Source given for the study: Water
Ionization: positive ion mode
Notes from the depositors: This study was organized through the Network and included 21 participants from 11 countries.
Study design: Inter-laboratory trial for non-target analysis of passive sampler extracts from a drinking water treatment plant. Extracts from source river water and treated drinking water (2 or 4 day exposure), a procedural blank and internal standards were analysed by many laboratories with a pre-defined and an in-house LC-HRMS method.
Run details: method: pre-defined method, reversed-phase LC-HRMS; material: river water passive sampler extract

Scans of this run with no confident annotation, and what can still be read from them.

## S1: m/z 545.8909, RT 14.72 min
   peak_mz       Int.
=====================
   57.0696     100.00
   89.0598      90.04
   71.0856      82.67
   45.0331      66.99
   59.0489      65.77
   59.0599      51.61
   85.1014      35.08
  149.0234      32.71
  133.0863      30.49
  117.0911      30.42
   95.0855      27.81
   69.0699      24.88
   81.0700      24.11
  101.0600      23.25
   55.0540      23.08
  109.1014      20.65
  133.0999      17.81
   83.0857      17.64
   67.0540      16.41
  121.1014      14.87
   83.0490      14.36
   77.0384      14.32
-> Small ions: 121.1014 C9H13+, 117.0911 C6H13O2+, 109.1014 C8H13+, 101.0600 C5H9O2+, 95.0855 C7H11+, 89.0598 C4H9O2+, 85.1014 C6H13+, 83.0857 C6H11+, 83.0490 C5H7O+, 81.0700 C6H9+, 77.0384 C6H5+, 71.0856 C5H11+, 69.0699 C5H9+, 67.0540 C5H7+, 59.0599 C2H7N2+, 59.0489 C3H7O+, 57.0696 C4H9+, 55.0540 C4H7+, 45.0331 C2H5O+. Often a marker: 89.0598 (polyethylene glycol unit); isomers are possible.

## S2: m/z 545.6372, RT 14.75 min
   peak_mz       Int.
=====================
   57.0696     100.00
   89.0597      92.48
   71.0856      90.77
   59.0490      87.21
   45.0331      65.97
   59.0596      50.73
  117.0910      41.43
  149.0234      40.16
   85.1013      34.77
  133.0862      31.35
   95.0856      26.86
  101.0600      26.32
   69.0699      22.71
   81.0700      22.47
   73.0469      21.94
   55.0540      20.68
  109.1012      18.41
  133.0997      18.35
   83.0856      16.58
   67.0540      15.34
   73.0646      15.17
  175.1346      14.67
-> Small ions: 117.0910 C6H13O2+, 109.1012 C8H13+, 101.0600 C5H9O2+, 95.0856 C7H11+, 89.0597 C4H9O2+, 85.1013 C6H13+, 83.0856 C6H11+, 81.0700 C6H9+, 73.0646 C4H9O+, 71.0856 C5H11+, 69.0699 C5H9+, 67.0540 C5H7+, 59.0490 C3H7O+, 57.0696 C4H9+, 55.0540 C4H7+, 45.0331 C2H5O+. Often a marker: 89.0597 (polyethylene glycol unit); isomers are possible.

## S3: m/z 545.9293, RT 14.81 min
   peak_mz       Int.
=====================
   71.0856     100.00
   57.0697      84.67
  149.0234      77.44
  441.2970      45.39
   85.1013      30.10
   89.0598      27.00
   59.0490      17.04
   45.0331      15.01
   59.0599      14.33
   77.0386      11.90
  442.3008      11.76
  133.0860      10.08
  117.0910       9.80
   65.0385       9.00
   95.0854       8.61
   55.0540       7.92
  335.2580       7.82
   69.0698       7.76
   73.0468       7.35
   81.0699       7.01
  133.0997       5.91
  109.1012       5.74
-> Small ions: 117.0910 C6H13O2+, 109.1012 C8H13+, 95.0854 C7H11+, 89.0598 C4H9O2+, 85.1013 C6H13+, 81.0699 C6H9+, 77.0386 C6H5+, 71.0856 C5H11+, 69.0698 C5H9+, 65.0385 C5H5+, 59.0490 C3H7O+, 57.0697 C4H9+, 55.0540 C4H7+, 45.0331 C2H5O+. Often a marker: 89.0598 (polyethylene glycol unit); isomers are possible.

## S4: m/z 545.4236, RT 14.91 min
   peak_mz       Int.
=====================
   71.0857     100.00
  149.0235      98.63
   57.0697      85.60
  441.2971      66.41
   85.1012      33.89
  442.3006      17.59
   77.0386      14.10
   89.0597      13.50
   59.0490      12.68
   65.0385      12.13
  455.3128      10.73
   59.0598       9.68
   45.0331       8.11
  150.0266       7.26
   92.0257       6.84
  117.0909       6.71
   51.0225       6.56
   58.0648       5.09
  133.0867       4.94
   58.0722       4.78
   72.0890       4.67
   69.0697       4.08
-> Small ions: 117.0909 C6H13O2+, 89.0597 C4H9O2+, 85.1012 C6H13+, 77.0386 C6H5+, 71.0857 C5H11+, 65.0385 C5H5+, 59.0490 C3H7O+, 58.0648 C3H8N+, 57.0697 C4H9+, 51.0225 C4H3+, 45.0331 C2H5O+.

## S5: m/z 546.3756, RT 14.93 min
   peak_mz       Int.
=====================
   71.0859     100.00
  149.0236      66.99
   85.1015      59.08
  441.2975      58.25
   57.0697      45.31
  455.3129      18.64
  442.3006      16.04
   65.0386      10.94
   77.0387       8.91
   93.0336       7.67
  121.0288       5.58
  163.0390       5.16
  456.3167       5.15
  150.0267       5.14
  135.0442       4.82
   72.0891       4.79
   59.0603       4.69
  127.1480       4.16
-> Mass differences fit C3H9NO2 to 455.3129. Small ions: 93.0336 C6H5O+, 85.1015 C6H13+, 77.0387 C6H5+, 71.0859 C5H11+, 65.0386 C5H5+, 57.0697 C4H9+.

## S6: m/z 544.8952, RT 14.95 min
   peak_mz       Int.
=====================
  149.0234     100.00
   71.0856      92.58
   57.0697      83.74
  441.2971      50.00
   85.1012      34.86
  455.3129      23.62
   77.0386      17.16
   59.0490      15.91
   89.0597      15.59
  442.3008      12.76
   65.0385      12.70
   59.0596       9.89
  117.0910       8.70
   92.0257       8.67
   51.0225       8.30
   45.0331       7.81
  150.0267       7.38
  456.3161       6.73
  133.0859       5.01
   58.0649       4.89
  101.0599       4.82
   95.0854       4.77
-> Small ions: 117.0910 C6H13O2+, 89.0597 C4H9O2+, 85.1012 C6H13+, 77.0386 C6H5+, 71.0856 C5H11+, 65.0385 C5H5+, 59.0490 C3H7O+, 57.0697 C4H9+, 51.0225 C4H3+, 45.0331 C2H5O+. Often a marker: 89.0597 (polyethylene glycol unit); isomers are possible.

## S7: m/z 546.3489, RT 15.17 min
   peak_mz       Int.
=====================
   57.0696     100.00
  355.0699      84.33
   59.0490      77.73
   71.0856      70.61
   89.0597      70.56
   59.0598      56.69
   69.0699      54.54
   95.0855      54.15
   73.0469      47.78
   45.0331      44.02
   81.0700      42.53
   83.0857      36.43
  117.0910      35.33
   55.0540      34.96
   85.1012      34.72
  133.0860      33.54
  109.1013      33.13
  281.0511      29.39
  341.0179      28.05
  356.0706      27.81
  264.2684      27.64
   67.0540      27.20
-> Small ions: 117.0910 C6H13O2+, 109.1013 C8H13+, 95.0855 C7H11+, 89.0597 C4H9O2+, 85.1012 C6H13+, 83.0857 C6H11+, 81.0700 C6H9+, 71.0856 C5H11+, 69.0699 C5H9+, 67.0540 C5H7+, 59.0490 C3H7O+, 57.0696 C4H9+, 55.0540 C4H7+, 45.0331 C2H5O+. Often a marker: 89.0597 (polyethylene glycol unit); isomers are possible.

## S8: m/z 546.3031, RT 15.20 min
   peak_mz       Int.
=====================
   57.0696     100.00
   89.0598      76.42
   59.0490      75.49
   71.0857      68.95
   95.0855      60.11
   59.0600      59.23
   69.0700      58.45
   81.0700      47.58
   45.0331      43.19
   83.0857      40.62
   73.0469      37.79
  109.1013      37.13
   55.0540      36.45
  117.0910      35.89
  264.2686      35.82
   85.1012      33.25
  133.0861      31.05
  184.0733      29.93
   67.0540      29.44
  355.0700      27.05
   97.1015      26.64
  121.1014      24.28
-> Small ions: 121.1014 C9H13+, 117.0910 C6H13O2+, 109.1013 C8H13+, 97.1015 C7H13+, 95.0855 C7H11+, 89.0598 C4H9O2+, 85.1012 C6H13+, 83.0857 C6H11+, 81.0700 C6H9+, 71.0857 C5H11+, 69.0700 C5H9+, 67.0540 C5H7+, 59.0600 C2H7N2+, 59.0490 C3H7O+, 57.0696 C4H9+, 55.0540 C4H7+, 45.0331 C2H5O+. Often a marker: 89.0598 (polyethylene glycol unit); isomers are possible.

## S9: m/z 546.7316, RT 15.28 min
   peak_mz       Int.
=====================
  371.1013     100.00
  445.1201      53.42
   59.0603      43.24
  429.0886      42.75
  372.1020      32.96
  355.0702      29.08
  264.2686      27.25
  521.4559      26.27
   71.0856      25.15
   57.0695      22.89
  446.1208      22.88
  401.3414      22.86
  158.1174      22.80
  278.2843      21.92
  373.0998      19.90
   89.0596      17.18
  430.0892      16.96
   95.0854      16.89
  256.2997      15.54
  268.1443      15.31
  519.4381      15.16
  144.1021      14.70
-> Small ions: 158.1174 C8H16NO2+, 144.1021 C7H14NO2+, 95.0854 C7H11+, 89.0596 C4H9O2+, 71.0856 C5H11+, 59.0603 C2H7N2+, 57.0695 C4H9+. Often a marker: 89.0596 (polyethylene glycol unit); isomers are possible.

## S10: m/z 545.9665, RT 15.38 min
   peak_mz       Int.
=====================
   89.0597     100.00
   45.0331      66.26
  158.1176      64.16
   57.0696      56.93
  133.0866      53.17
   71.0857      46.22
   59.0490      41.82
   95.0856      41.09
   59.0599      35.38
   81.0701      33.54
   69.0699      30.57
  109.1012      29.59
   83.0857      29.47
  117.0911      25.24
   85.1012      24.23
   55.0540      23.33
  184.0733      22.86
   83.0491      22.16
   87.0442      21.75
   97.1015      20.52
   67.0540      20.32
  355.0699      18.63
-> Small ions: 158.1176 C8H16NO2+, 117.0911 C6H13O2+, 109.1012 C8H13+, 97.1015 C7H13+, 95.0856 C7H11+, 89.0597 C4H9O2+, 87.0442 C4H7O2+, 85.1012 C6H13+, 83.0857 C6H11+, 83.0491 C5H7O+, 81.0701 C6H9+, 71.0857 C5H11+, 69.0699 C5H9+, 67.0540 C5H7+, 59.0490 C3H7O+, 57.0696 C4H9+, 55.0540 C4H7+, 45.0331 C2H5O+. Often a marker: 89.0597 (polyethylene glycol unit); isomers are possible.

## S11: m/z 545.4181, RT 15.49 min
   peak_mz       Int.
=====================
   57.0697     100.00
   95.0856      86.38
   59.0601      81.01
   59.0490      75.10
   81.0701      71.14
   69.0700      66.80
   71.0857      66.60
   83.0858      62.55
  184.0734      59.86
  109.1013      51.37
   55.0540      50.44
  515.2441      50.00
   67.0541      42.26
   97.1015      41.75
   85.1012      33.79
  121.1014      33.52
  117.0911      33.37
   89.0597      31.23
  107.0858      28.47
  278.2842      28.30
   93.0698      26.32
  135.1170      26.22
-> Small ions: 135.1170 C10H15+, 121.1014 C9H13+, 117.0911 C6H13O2+, 109.1013 C8H13+, 107.0858 C8H11+, 97.1015 C7H13+, 95.0856 C7H11+, 93.0698 C7H9+, 89.0597 C4H9O2+, 85.1012 C6H13+, 83.0858 C6H11+, 81.0701 C6H9+, 71.0857 C5H11+, 69.0700 C5H9+, 67.0541 C5H7+, 59.0601 C2H7N2+, 59.0490 C3H7O+, 57.0697 C4H9+, 55.0540 C4H7+. Often a marker: 89.0597 (polyethylene glycol unit); isomers are possible.

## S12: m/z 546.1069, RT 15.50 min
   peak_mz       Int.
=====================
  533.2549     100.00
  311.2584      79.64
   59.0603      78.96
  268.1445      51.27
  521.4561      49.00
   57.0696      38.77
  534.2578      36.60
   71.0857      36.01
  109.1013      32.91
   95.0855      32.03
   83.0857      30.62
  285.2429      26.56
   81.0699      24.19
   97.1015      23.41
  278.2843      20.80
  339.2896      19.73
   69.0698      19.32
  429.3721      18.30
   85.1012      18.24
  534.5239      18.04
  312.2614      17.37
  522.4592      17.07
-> Small ions: 109.1013 C8H13+, 97.1015 C7H13+, 95.0855 C7H11+, 85.1012 C6H13+, 83.0857 C6H11+, 81.0699 C6H9+, 71.0857 C5H11+, 69.0698 C5H9+, 59.0603 C2H7N2+, 57.0696 C4H9+.

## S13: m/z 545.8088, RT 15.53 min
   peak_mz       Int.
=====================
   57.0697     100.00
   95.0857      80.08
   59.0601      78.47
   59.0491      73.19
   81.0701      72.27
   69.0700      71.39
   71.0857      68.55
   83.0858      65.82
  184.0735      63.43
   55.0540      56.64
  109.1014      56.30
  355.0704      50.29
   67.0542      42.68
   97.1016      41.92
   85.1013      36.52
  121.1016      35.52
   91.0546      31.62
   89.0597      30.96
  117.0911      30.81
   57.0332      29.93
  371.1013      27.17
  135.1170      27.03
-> Small ions: 135.1170 C10H15+, 121.1016 C9H13+, 117.0911 C6H13O2+, 109.1014 C8H13+, 97.1016 C7H13+, 95.0857 C7H11+, 91.0546 C7H7+, 89.0597 C4H9O2+, 85.1013 C6H13+, 83.0858 C6H11+, 81.0701 C6H9+, 71.0857 C5H11+, 69.0700 C5H9+, 67.0542 C5H7+, 59.0601 C2H7N2+, 59.0491 C3H7O+, 57.0697 C4H9+, 57.0332 C3H5O+, 55.0540 C4H7+. Often a marker: 91.0546 (benzyl or tropylium), 89.0597 (polyethylene glycol unit); isomers are possible.

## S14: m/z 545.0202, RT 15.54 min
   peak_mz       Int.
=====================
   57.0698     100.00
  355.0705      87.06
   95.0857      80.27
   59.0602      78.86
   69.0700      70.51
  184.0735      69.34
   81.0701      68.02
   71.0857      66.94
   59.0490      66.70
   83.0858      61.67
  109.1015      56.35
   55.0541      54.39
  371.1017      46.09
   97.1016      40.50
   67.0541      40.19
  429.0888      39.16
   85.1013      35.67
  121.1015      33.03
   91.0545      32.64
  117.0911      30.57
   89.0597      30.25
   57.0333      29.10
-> Small ions: 121.1015 C9H13+, 117.0911 C6H13O2+, 109.1015 C8H13+, 97.1016 C7H13+, 95.0857 C7H11+, 91.0545 C7H7+, 89.0597 C4H9O2+, 85.1013 C6H13+, 83.0858 C6H11+, 81.0701 C6H9+, 71.0857 C5H11+, 69.0700 C5H9+, 67.0541 C5H7+, 59.0602 C2H7N2+, 59.0490 C3H7O+, 57.0698 C4H9+, 57.0333 C3H5O+, 55.0541 C4H7+. Often a marker: 91.0545 (benzyl or tropylium), 89.0597 (polyethylene glycol unit); isomers are possible.

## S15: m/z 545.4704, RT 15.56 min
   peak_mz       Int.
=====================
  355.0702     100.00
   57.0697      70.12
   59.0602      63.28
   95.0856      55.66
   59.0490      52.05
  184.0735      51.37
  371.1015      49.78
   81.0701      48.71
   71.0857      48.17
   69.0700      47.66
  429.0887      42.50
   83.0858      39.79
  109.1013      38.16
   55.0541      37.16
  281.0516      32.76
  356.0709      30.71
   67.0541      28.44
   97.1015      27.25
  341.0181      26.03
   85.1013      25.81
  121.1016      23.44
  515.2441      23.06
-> Small ions: 121.1016 C9H13+, 109.1013 C8H13+, 97.1015 C7H13+, 95.0856 C7H11+, 85.1013 C6H13+, 83.0858 C6H11+, 81.0701 C6H9+, 71.0857 C5H11+, 69.0700 C5H9+, 67.0541 C5H7+, 59.0602 C2H7N2+, 59.0490 C3H7O+, 57.0697 C4H9+, 55.0541 C4H7+.

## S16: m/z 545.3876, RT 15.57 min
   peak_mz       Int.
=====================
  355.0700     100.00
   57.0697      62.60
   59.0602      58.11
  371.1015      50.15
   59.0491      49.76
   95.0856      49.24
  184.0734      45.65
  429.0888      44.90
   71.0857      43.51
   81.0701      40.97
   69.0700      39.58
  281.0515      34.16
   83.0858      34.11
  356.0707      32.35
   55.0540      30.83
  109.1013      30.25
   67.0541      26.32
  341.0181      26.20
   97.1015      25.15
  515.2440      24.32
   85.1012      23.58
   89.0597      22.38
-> Small ions: 109.1013 C8H13+, 97.1015 C7H13+, 95.0856 C7H11+, 89.0597 C4H9O2+, 85.1012 C6H13+, 83.0858 C6H11+, 81.0701 C6H9+, 71.0857 C5H11+, 69.0700 C5H9+, 67.0541 C5H7+, 59.0602 C2H7N2+, 59.0491 C3H7O+, 57.0697 C4H9+, 55.0540 C4H7+. Often a marker: 89.0597 (polyethylene glycol unit); isomers are possible.

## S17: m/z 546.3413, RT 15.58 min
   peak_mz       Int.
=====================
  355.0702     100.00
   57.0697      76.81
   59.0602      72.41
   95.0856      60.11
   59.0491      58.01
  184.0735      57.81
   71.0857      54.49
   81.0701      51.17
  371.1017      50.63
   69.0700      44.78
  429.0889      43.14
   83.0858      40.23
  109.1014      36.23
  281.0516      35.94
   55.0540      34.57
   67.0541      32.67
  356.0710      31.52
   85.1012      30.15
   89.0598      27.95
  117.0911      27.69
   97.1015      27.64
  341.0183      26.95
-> Small ions: 117.0911 C6H13O2+, 109.1014 C8H13+, 97.1015 C7H13+, 95.0856 C7H11+, 89.0598 C4H9O2+, 85.1012 C6H13+, 83.0858 C6H11+, 81.0701 C6H9+, 71.0857 C5H11+, 69.0700 C5H9+, 67.0541 C5H7+, 59.0602 C2H7N2+, 59.0491 C3H7O+, 57.0697 C4H9+, 55.0540 C4H7+. Often a marker: 89.0598 (polyethylene glycol unit); isomers are possible.

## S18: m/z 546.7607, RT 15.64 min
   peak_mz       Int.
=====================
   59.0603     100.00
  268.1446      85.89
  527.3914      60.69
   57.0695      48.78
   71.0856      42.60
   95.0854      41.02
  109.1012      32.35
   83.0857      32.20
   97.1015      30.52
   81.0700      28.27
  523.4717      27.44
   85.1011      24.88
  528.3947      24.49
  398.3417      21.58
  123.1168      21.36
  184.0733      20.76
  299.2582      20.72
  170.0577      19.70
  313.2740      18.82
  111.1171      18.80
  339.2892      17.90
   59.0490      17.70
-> Small ions: 123.1168 C9H15+, 111.1171 C8H15+, 109.1012 C8H13+, 97.1015 C7H13+, 95.0854 C7H11+, 85.1011 C6H13+, 83.0857 C6H11+, 81.0700 C6H9+, 71.0856 C5H11+, 59.0603 C2H7N2+, 59.0490 C3H7O+, 57.0695 C4H9+.

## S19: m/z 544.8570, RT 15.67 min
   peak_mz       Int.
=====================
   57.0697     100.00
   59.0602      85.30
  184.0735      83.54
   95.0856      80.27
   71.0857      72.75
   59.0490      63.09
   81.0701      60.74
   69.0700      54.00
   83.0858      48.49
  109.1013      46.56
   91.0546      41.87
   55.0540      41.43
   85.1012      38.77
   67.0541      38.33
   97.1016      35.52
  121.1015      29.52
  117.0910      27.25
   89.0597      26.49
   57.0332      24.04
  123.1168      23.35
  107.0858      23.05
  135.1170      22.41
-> Small ions: 135.1170 C10H15+, 123.1168 C9H15+, 121.1015 C9H13+, 117.0910 C6H13O2+, 109.1013 C8H13+, 107.0858 C8H11+, 97.1016 C7H13+, 95.0856 C7H11+, 91.0546 C7H7+, 89.0597 C4H9O2+, 85.1012 C6H13+, 83.0858 C6H11+, 81.0701 C6H9+, 71.0857 C5H11+, 69.0700 C5H9+, 67.0541 C5H7+, 59.0602 C2H7N2+, 59.0490 C3H7O+, 57.0697 C4H9+, 57.0332 C3H5O+, 55.0540 C4H7+. Often a marker: 91.0546 (benzyl or tropylium), 89.0597 (polyethylene glycol unit); isomers are possible.

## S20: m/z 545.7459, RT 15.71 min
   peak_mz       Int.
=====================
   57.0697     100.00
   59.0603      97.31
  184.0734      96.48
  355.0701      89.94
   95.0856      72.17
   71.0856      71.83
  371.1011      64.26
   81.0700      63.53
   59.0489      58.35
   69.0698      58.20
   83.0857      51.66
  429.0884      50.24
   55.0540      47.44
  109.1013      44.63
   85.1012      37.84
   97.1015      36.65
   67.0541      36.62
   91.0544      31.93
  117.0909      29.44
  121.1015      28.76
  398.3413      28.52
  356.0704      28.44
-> Small ions: 121.1015 C9H13+, 117.0909 C6H13O2+, 109.1013 C8H13+, 97.1015 C7H13+, 95.0856 C7H11+, 91.0544 C7H7+, 85.1012 C6H13+, 83.0857 C6H11+, 81.0700 C6H9+, 71.0856 C5H11+, 69.0698 C5H9+, 67.0541 C5H7+, 59.0603 C2H7N2+, 59.0489 C3H7O+, 57.0697 C4H9+, 55.0540 C4H7+. Often a marker: 91.0544 (benzyl or tropylium); isomers are possible.

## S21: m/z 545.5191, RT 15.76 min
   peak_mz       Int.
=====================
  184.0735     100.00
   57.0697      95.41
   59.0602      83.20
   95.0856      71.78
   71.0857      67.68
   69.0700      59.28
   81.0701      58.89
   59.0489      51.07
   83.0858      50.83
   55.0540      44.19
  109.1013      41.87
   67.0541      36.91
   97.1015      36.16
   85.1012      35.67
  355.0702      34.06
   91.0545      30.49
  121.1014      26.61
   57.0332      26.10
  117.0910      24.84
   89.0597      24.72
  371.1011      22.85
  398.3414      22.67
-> Small ions: 121.1014 C9H13+, 117.0910 C6H13O2+, 109.1013 C8H13+, 97.1015 C7H13+, 95.0856 C7H11+, 91.0545 C7H7+, 89.0597 C4H9O2+, 85.1012 C6H13+, 83.0858 C6H11+, 81.0701 C6H9+, 71.0857 C5H11+, 69.0700 C5H9+, 67.0541 C5H7+, 59.0602 C2H7N2+, 59.0489 C3H7O+, 57.0697 C4H9+, 57.0332 C3H5O+, 55.0540 C4H7+. Often a marker: 91.0545 (benzyl or tropylium), 89.0597 (polyethylene glycol unit); isomers are possible.

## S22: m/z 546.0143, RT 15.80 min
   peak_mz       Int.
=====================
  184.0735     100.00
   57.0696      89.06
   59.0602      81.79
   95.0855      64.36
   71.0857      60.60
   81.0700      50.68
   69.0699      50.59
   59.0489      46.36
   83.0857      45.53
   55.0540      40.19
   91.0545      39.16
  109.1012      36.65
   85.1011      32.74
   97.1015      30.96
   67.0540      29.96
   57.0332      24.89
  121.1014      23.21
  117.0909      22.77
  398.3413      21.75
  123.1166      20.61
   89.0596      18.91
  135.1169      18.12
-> Small ions: 135.1169 C10H15+, 123.1166 C9H15+, 121.1014 C9H13+, 117.0909 C6H13O2+, 109.1012 C8H13+, 97.1015 C7H13+, 95.0855 C7H11+, 91.0545 C7H7+, 89.0596 C4H9O2+, 85.1011 C6H13+, 83.0857 C6H11+, 81.0700 C6H9+, 71.0857 C5H11+, 69.0699 C5H9+, 67.0540 C5H7+, 59.0602 C2H7N2+, 59.0489 C3H7O+, 57.0696 C4H9+, 57.0332 C3H5O+, 55.0540 C4H7+. Often a marker: 91.0545 (benzyl or tropylium), 89.0596 (polyethylene glycol unit); isomers are possible.
